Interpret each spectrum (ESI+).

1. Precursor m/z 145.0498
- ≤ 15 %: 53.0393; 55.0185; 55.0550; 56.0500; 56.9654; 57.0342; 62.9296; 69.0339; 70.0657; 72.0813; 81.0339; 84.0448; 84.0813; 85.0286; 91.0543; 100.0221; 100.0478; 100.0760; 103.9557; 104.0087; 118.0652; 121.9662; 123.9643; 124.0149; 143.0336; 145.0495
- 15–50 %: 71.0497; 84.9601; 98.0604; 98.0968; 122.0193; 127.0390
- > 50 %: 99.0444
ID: Mass differences fit H2O to 127.0390, CH2O2 to 99.0444, CH2O2 + H2O to 81.0339, C2H2O3 to 71.0497. Low-mass fragments fit 99.0444 C5H7O2+, 91.0543 C7H7+, 85.0286 C4H5O2+, 84.0448 C4H6NO+, 81.0339 C5H5O+, 71.0497 C4H7O+, 57.0342 C3H5O+, 53.0393 C4H5+. Elutes at 442 s.

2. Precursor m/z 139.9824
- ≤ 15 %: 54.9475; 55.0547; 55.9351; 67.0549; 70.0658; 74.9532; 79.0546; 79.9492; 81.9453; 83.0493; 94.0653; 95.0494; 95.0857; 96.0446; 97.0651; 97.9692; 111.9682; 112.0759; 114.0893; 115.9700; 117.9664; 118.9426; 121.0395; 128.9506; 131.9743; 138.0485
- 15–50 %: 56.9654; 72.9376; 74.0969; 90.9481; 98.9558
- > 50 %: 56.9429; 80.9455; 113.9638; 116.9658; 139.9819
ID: Likely inorganic or metal-containing ion. Elutes at 441 s.

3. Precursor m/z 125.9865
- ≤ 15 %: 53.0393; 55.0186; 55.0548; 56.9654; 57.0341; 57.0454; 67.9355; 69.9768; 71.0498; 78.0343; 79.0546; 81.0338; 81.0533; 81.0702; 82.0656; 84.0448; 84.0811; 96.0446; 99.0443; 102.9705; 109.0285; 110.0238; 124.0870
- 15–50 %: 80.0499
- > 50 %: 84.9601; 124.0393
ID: No confident match or formula. Elutes at 439 s.

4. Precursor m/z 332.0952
- ≤ 15 %: 57.0340 [C3H5O+]; 84.9602; 119.0856 [C9H11+]; 121.0284 [C7H5O2+]; 131.0856 [C10H11+]; 133.1011 [C10H13+ (loss of CH6NNaO9)]; 135.1168; 147.1168; 218.8680; 257.2454; 308.8988
- 15–50 %: 55.0550 [C4H7+]; 69.0704 [C5H9+]; 79.0547 [C6H7+]; 83.0859 [C6H11+]; 85.1015 [C6H13+]; 91.0546 [C7H7+]; 93.0703 [C7H9+]; 97.1016 [C7H13+]; 105.0699 [C8H9+]; 107.0860 [C8H11+]; 109.1013 [C8H13+]; 121.1010 [C9H13+]; 123.1171 [C9H15+]; 239.2361; 274.0919 [C11H16NO7+ (loss of H3NaO2)]; 314.0840 [C11H17NNaO8+ (loss of H2O)]; 314.2763; 330.2504
- > 50 %: 57.0706 [C4H9+]; 67.0548 [C5H7+]; 71.0860 [C5H11+]; 81.0704 [C6H9+]; 95.0858 [C7H11+]; 313.2733; 332.0953 [C11H19NNaO9+ precursor]
ID: Tentatively N-acetylneuraminate, CC(=O)NC1C(O)CC(O)(C(=O)O)OC1C(O)C(O)CO or a related isomer (C11H19NO9, [M+Na]+). Another ion of the same compound would help confirm this. Elutes at 442 s.

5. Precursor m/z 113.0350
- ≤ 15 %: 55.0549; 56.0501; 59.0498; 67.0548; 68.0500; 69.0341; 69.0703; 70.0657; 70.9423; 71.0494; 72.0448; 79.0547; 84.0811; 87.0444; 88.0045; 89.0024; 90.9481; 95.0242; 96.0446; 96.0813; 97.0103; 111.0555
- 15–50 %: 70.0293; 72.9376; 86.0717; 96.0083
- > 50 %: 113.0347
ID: Tentatively Uracil, O=c1cc[nH]c(=O)[nH]1 or a related isomer (C4H4N2O2, [M+H]+). Elutes at 439 s.

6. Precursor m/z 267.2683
- ≤ 15 %: 55.9350; 56.9654; 57.0341 [C3H5O+]; 84.9599; 85.0651 [C5H9O+ (loss of C13H26)]; 85.1016 [C6H13+ (loss of C12H22O)]; 91.0546; 96.0889; 97.0649 [C6H9O+ (loss of C12H26)]; 110.1047; 111.0807 [C7H11O+ (loss of C11H24)]; 111.1169 [C8H15+ (loss of C10H20O)]; 123.1167 [C9H15+ (loss of C9H20O)]; 133.1011; 135.1168 [C10H15+ (loss of C8H20O)]; 157.1011; 216.8905; 244.8854; 248.2443; 251.2009; 265.2518
- 15–50 %: 55.0549 [C4H7+]; 71.0861 [C5H11+ (loss of C13H24O)]; 79.0547 [C6H7+ (loss of C12H28O)]; 83.0859 [C6H11+ (loss of C12H24O)]; 93.0701 [C7H9+ (loss of C11H26O)]; 97.1015 [C7H13+ (loss of C11H22O)]; 107.0858 [C8H11+ (loss of C10H24O)]; 109.1014 [C8H13+ (loss of C10H22O)]; 121.1011 [C9H13+ (loss of C9H22O)]
- > 50 %: 57.0706 [C4H9+]; 67.0548 [C5H7+]; 69.0705 [C5H9+ (loss of C13H26O)]; 81.0703 [C6H9+ (loss of C12H26O)]; 95.0858 [C7H11+ (loss of C11H24O)]; 136.0616
ID: The ion is C18H35O+. Elutes at 438 s.

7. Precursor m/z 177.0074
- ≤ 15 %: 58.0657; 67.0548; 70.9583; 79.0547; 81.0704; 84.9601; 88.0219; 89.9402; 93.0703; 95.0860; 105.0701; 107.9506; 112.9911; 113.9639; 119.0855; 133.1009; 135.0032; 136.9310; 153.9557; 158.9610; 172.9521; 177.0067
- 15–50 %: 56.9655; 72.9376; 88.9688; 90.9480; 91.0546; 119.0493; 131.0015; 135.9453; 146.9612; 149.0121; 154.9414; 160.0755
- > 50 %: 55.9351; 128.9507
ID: Likely iron adduct ion: FeC2H9N4O2+. Elutes at 441 s.

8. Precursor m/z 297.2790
- ≤ 15 %: 91.0546 [C7H7+]; 111.0806 [C7H11O+ (loss of C12H26O)]; 119.0857 [C9H11+ (loss of C10H26O2)]; 125.0959 [C8H13O+ (loss of C11H24O)]; 133.1011 [C10H13+ (loss of C9H24O2)]; 137.1321 [C10H17+ (loss of C9H20O2)]; 139.1118 [C9H15O+ (loss of C10H22O)]; 147.1166 [C11H15+ (loss of C8H22O2)]; 153.1272 [C10H17O+ (loss of C9H20O)]; 163.1485 [C12H19+ (loss of C7H18O2)]; 245.2256 [C18H29+ (loss of CH8O2)]; 263.2365 [C18H31O+ (loss of CH6O)]; 279.2307
- 15–50 %: 71.0860 [C5H11+]; 79.0547 [C6H7+]; 85.1016 [C6H13+]; 93.0702 [C7H9+]; 97.0651 [C6H9O+]; 107.0857 [C8H11+ (loss of C11H26O2)]; 109.1014 [C8H13+ (loss of C11H24O2)]; 111.1170 [C8H15+ (loss of C11H22O2)]; 121.1012 [C9H13+ (loss of C10H24O2)]; 123.1166 [C9H15+ (loss of C10H22O2)]; 135.1167 [C10H15+ (loss of C9H22O2)]; 136.0619; 149.1324 [C11H17+ (loss of C8H20O2)]; 247.2416 [C18H31+ (loss of CH6O2)]; 265.2520 [C18H33O+ (loss of CH4O)]
- > 50 %: 55.0549 [C4H7+]; 57.0706 [C4H9+]; 67.0548 [C5H7+]; 69.0704 [C5H9+]; 81.0703 [C6H9+]; 83.0860 [C6H11+]; 95.0859 [C7H11+]; 97.1015 [C7H13+]
ID: A weak lead: FA 18:1 methyl ester, C19H36O2, [M+H]+. Elutes at 440 s.

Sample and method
Sample origin: Mus musculus
Acquired on: Q Exactive Plus
Intestine segment position: C
Material: large intestine tissue
Health: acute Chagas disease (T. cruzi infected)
Treatment: benznidazole
Time: 10 days of treatment
Title: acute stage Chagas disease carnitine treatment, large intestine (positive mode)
